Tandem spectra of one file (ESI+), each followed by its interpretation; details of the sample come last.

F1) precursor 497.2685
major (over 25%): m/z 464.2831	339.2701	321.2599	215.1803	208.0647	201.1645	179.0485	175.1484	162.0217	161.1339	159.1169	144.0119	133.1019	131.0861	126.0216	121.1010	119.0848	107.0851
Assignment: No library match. Formula: undetermined. By mass alone: 159.1169 C12H15+, 133.1019 C10H13+, 131.0861 C10H11+, 121.1010 C9H13+, 119.0848 C9H11+, 107.0851 C8H11+. RT 5.0 min.

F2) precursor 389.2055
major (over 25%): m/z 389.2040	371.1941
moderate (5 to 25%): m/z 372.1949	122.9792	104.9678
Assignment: Best ion formula, uncertain: C19H30N2NaO5+. (p = 0.64). RT 5.4 min.
Assigned peaks: 389.2040 = precursor; 371.1941 = C19H28N2NaO4+ (loss of H2O); 122.9792 = C2N2NaO3+
Candidates for C19H30N2O5 [M+Na]+, with the chance of each: 11% Heronapyrrole D, CC(=CCc1c[nH]c([N+](=O)[O-])c1)CCC(O)C1(C)CCC(C(C)(C)O)O1; 89% none of these

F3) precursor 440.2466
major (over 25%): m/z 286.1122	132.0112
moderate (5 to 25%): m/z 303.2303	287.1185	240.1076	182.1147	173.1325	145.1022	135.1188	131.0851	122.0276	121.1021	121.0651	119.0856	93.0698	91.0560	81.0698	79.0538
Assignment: Ion C23H38NO5S+, likely [M+H]+ of C23H37NO5S; structure open. RT 5.3 min.

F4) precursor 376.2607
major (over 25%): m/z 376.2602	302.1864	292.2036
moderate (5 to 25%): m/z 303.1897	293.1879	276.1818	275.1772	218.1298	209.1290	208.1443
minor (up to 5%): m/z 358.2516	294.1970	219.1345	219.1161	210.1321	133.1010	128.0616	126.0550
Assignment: Tentatively CC(C)(C)C(=O)Nc1cc(NC(=O)C(C)(C)C)cc(NC(=O)C(C)(C)C)c1 (C21H33N3O3, [M+H]+). Class: Benzene and substituted derivatives. (p = 0.70). RT 6.0 min.
Assigned peaks: 376.2602 = precursor; 302.1864 = C17H24N3O2+ (loss of C4H10O); 294.1970 = C19H24N3+ (loss of C2H10O3); 292.2036 = C18H28O3+•; 218.1298 = C14H18O2+•; 209.1290 = C11H17N2O2+; 208.1443 = C11H18N3O+; 133.1010 = C10H13+; 126.0550 = C6H8NO2+
Candidates for C21H33N3O3 [M+H]+, with the chance of each: 70% CC(C)(C)C(=O)Nc1cc(NC(=O)C(C)(C)C)cc(NC(=O)C(C)(C)C)c1; 30% none of these

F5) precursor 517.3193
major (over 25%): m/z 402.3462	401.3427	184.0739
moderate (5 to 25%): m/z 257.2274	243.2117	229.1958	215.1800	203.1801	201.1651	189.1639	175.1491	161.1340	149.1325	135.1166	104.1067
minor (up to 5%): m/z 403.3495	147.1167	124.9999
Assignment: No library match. Formula: undetermined. By mass alone: 149.1325 C11H17+, 135.1166 C10H15+, 104.1067 C5H14NO+. Often a marker: 104.1067 (choline); isomers are possible. RT 6.1 min.

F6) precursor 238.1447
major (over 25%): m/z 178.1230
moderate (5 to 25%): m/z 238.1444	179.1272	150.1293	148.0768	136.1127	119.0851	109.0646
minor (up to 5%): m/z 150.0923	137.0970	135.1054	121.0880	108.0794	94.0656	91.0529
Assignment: Ion C13H20NO3+, likely [M+H]+ of C13H19NO3; structure open. (p = 0.89). RT 5.5 min.
Assigned peaks: 238.1444 = precursor; 178.1230 = C11H16NO+ (loss of C2H4O2); 136.1127 = C9H14N+; 119.0851 = C9H11+; 109.0646 = C7H9O+

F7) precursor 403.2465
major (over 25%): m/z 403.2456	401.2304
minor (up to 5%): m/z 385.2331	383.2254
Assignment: Ion C22H36NaO5+, likely [M+Na]+ of C22H36O5; structure open. RT 5.6 min.

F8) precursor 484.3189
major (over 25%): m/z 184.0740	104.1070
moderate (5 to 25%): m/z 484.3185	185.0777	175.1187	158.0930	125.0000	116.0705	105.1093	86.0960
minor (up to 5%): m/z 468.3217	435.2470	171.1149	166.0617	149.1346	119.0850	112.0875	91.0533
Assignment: Best ion formula, uncertain: C26H47NO5P+. Class: Glycerophospholipids. (p = 0.55). RT 6.0 min.
Assigned peaks: 484.3185 = precursor; 184.0740 = C5H15NO4P+; 125.0000 = C2H6O4P+; 116.0705 = C5H10NO2+; 104.1070 = C5H14NO+; 86.0960 = C5H12N+

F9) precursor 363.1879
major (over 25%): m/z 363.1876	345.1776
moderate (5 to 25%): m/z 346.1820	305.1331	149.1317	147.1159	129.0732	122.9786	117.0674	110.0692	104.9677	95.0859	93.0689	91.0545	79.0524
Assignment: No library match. Formula: undetermined. By mass alone: 149.1317 C11H17+, 147.1159 C11H15+, 95.0859 C7H11+, 93.0689 C7H9+, 91.0545 C7H7+. Often a marker: 91.0545 (benzyl or tropylium); isomers are possible. RT 5.2 min.

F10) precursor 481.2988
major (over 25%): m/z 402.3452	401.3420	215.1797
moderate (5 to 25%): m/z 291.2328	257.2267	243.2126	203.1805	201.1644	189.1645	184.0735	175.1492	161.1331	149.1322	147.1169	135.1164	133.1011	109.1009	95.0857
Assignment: Ion C27H45O5S+, likely [M+H-2H2O]+ of C27H48O7S; structure open. Class: Steroids and steroid derivatives. (p = 0.82). RT 6.1 min.
Assigned peaks: 401.3420 = C27H45O2+ (loss of SO3); 291.2328 = C19H31O2+; 257.2267 = C19H29+; 243.2126 = C15H31S+; 215.1797 = C16H23+; 201.1644 = C15H21+; 189.1645 = C14H21+; 184.0735 = C9H12O4+•; 161.1331 = C12H17+; 149.1322 = C11H17+; 147.1169 = C11H15+; 135.1164 = C10H15+; 133.1011 = C10H13+; 109.1009 = C8H13+; 95.0857 = C7H11+

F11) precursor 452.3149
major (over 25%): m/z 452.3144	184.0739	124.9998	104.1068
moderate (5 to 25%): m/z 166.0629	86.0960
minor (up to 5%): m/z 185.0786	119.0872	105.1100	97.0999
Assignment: Tentatively the lipid LPC O-14:1 (C22H46NO6P, [M+H]+). (p = 0.57). RT 5.9 min.
Assigned peaks: 452.3144 = precursor; 184.0739 = C5H15NO4P+; 166.0629 = C5H13NO3P+; 124.9998 = C2H6O4P+; 104.1068 = C5H14NO+; 86.0960 = C5H12N+

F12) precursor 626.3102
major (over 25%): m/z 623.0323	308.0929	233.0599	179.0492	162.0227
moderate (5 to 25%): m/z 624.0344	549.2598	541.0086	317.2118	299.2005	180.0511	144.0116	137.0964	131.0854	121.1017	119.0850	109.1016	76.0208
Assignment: Best ion formula, uncertain: C30H48N3O9S+. Class: Carboxylic acids and derivatives. (p = 0.55). RT 5.1 min.
Assigned peaks: 549.2598 = C28H41N2O7S+ (loss of C2H7NO2); 317.2118 = C20H29O3+; 299.2005 = C20H27O2+; 144.0116 = C5H6NO2S+; 137.0964 = C9H13O+; 131.0854 = C10H11+; 121.1017 = C9H13+; 119.0850 = C9H11+; 109.1016 = C8H13+; 76.0208 = C2H6NS+

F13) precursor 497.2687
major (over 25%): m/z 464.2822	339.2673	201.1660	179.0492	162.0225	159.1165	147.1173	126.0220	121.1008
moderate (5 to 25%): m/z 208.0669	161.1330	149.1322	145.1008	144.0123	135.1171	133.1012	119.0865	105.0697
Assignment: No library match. Formula: undetermined. By mass alone: 161.1330 C12H17+, 159.1165 C12H15+, 149.1322 C11H17+, 147.1173 C11H15+, 145.1008 C11H13+, 135.1171 C10H15+, 133.1012 C10H13+, 121.1008 C9H13+, 105.0697 C8H9+. RT 5.1 min.

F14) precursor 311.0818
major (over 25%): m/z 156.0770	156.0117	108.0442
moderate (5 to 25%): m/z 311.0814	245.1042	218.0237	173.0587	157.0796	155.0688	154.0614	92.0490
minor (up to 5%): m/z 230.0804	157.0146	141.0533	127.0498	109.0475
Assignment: Likely Sulfadimethoxine, COc1cc(NS(=O)(=O)c2ccc(N)cc2)nc(OC)n1 (C12H14N4O4S, [M+H]+). Class: Benzene and substituted derivatives. (p = 0.79). RT 4.8 min.
Assigned peaks: 311.0814 = precursor; 245.1042 = C12H13N4O2+ (loss of H2O2S); 218.0237 = C6H8N3O4S+ (*S(=O)(=O)Nc1cc(OC)nc(OC)n1); 156.0770 = C6H10N3O2+ (*Nc1cc(OC)nc(OC)n1); 156.0117 = C6H6NO2S+ (*S(=O)(=O)c1ccc(N)cc1); 154.0614 = C6H8N3O2+ (*Nc1cc(OC)nc(OC)n1); 127.0498 = C5H7N2O2+; 108.0442 = C6H6NO+; 92.0490 = C6H6N+ (*c1ccc(N)cc1)
Candidates for C12H14N4O4S [M+H]+, with the chance of each: 79% Sulfadimethoxine, COc1cc(NS(=O)(=O)c2ccc(N)cc2)nc(OC)n1; 9% sulphamoprine, COc1cc(OC)nc(NS(=O)(=O)c2ccc(N)cc2)n1; 5% Sulfadoxine, COc1ncnc(NS(=O)(=O)c2ccc(N)cc2)c1OC; 7% none of these

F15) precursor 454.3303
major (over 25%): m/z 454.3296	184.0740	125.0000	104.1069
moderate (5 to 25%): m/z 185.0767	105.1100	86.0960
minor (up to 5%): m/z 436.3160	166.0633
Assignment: Likely the lipid LPC O-14:0 (C22H48NO6P, [M+H]+). (p = 0.80). RT 6.1 min.
Assigned peaks: 454.3296 = precursor; 184.0740 = C5H15NO4P+; 125.0000 = C2H6O4P+; 104.1069 = C5H14NO+; 86.0960 = C5H12N+

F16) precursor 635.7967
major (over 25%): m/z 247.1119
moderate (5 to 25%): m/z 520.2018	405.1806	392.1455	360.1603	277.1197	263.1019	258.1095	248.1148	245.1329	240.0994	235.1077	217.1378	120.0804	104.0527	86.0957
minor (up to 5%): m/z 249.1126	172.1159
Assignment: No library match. Formula: undetermined. By mass alone: 86.0957 C5H12N+. RT 4.9 min.

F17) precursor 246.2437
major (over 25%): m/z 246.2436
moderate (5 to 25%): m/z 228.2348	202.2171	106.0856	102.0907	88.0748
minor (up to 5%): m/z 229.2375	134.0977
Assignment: The ion is C14H32NO2+. Class: Fatty Acyls. (p = 1.00). RT 4.9 min.
Assigned peaks: 246.2436 = precursor; 202.2171 = C12H28NO+ (loss of C2H4O)

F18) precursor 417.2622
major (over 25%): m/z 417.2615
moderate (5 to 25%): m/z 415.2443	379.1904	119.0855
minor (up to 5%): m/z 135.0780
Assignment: Best ion formula, uncertain: C23H38NaO5+. (p = 0.83). RT 6.1 min.
Assigned peaks: 417.2615 = precursor; 135.0780 = C7H12NaO+; 119.0855 = C9H11+

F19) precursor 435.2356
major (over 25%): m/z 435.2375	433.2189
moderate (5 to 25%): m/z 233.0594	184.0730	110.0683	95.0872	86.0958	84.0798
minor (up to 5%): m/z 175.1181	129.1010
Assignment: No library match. Formula: undetermined. By mass alone: 86.0958 C5H12N+, 84.0798 C5H10N+. Often a marker: 84.0798 (lysine or pipecolate immonium); isomers are possible. RT 4.7 min.

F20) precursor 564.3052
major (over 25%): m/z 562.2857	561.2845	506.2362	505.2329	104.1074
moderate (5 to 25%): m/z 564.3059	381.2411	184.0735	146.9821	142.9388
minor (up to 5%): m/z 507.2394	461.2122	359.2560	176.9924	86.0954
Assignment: Likely the lipid LPC 20:5 (C28H48NO7P, [M+Na]+). (p = 0.87). RT 6.1 min.
Assigned peaks: 564.3059 = precursor; 505.2329 = C25H39NaO7P+ (loss of C3H9N); 146.9821 = C2H5NaO4P+; 104.1074 = C5H14NO+

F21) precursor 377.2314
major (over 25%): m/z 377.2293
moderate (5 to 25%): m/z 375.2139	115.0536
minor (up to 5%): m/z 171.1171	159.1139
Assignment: Best ion formula, uncertain: C20H34NaO5+. RT 5.4 min.

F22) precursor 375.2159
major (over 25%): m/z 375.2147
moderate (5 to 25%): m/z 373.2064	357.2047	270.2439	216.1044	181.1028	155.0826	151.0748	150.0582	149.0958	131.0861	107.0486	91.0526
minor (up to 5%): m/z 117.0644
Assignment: Best ion formula, uncertain: C22H31O5+. RT 5.2 min.

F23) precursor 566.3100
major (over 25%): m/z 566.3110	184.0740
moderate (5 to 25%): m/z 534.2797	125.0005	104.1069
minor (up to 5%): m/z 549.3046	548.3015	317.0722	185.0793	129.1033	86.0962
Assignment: Best ion formula, uncertain: C26H49NO10P+. (p = 0.63). RT 5.2 min.
Assigned peaks: 566.3110 = precursor; 534.2797 = C25H45NO9P+ (loss of CH4O); 184.0740 = C5H15NO4P+; 125.0005 = C2H6O4P+; 104.1069 = C5H14NO+

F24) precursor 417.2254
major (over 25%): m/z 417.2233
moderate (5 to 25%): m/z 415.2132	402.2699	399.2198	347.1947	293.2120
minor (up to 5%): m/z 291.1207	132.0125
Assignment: Best ion formula, uncertain: C22H34NaO6+. A better scan would help confirm this. RT 5.2 min.

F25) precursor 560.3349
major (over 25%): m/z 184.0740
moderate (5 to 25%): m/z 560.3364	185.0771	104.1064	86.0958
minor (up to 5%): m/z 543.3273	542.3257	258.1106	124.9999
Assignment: Ion C28H51NO8P+, likely [M+H]+ of C28H50NO8P; structure open. Class: Glycerophospholipids. (p = 0.99). RT 5.5 min.
Assigned peaks: 560.3364 = precursor; 542.3257 = C28H49NO7P+ (loss of H2O); 184.0740 = C5H15NO4P+; 104.1064 = C5H14NO+; 86.0958 = C5H12N+

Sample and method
Species: Kyphosus hawaiiensis
MS platform: maXis
Preparation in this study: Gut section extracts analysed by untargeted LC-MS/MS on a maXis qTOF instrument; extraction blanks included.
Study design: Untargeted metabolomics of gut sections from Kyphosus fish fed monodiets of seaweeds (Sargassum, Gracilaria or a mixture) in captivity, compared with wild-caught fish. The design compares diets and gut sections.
Run details: setting: wild-caught; treatment: wild diet; material: pyloric caeca
Data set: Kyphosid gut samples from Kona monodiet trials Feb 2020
Tags: fish, seaweed, digestion, metabolomics
